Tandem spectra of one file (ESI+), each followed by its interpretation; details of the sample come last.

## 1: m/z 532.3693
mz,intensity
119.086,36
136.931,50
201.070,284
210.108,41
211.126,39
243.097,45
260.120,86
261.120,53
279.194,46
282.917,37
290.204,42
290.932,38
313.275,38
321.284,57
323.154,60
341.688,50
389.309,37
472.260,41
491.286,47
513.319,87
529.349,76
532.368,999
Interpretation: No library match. No confident formula. Low-mass fragments fit 119.086 C9H11+. It comes off at 449 s.

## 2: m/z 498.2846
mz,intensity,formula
88.038,49,
125.001,94,
184.074,999,C5H15NO4P+
313.277,393,
326.275,71,
393.249,91,
480.281,57,
480.358,41,
481.280,44,
481.345,41,
495.269,51,
496.342,302,
498.289,135,
Interpretation: Tentatively the lipid LPS 16:0 (C22H44NO9P, [M+H]+). A better scan would help confirm this. Estimated probability 0.61. It comes off at 450 s.

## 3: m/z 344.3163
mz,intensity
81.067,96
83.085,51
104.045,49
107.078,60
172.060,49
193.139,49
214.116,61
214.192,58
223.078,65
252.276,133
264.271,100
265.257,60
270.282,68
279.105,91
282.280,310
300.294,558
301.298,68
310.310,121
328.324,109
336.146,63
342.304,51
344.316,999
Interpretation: Best ion formula, uncertain: C20H42NO3+. It comes off at 451 s.

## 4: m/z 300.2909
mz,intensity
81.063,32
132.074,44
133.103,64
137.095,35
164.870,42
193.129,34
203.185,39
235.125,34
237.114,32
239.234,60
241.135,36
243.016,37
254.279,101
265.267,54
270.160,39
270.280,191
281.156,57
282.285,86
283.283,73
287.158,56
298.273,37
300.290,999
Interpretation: Composition C18H38NO2+; not identified further. It comes off at 452 s.

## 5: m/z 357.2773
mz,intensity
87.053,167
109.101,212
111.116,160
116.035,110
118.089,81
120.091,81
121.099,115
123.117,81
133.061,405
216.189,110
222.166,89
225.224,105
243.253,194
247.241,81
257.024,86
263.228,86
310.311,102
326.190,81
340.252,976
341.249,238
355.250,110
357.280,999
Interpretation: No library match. No confident formula. Low-mass fragments fit 123.117 C9H15+, 109.101 C8H13+. It comes off at 452 s.

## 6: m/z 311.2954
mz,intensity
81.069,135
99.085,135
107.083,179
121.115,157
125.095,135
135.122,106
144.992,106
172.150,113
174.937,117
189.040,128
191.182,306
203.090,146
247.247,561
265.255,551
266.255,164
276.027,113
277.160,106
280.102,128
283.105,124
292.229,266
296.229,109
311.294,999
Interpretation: Best ion formula, uncertain: C20H39O2+. Much of the strong signal is not assigned to this ion. It comes off at 453 s.

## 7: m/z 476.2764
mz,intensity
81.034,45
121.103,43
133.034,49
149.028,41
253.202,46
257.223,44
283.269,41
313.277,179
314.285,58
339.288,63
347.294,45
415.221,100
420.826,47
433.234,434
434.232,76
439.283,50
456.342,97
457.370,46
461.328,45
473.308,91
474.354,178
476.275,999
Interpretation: Tentatively the lipid LPE 16:0 (C21H44NO7P, [M+Na]+). It comes off at 453 s.

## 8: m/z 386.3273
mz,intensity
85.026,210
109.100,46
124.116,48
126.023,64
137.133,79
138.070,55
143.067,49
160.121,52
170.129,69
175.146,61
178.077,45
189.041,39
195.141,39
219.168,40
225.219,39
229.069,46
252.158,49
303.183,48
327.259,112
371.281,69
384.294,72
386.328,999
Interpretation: Best ion formula, uncertain: C22H44NO4+. It comes off at 456 s.

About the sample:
Source: Mus musculus
Instrument: maXis
Study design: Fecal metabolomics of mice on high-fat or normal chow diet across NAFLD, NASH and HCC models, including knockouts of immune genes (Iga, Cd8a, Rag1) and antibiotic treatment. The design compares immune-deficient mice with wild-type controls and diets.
Sample: treatment: high-fat diet; extract: ethanol-water (9:1); strain: C57Bl/6; method: reverse phase C18, ESI positive, maXis Impact HD; material: feces; genotype: Iga knockout; antibiotics: none; health: obese no IgA; time: 6 months
Data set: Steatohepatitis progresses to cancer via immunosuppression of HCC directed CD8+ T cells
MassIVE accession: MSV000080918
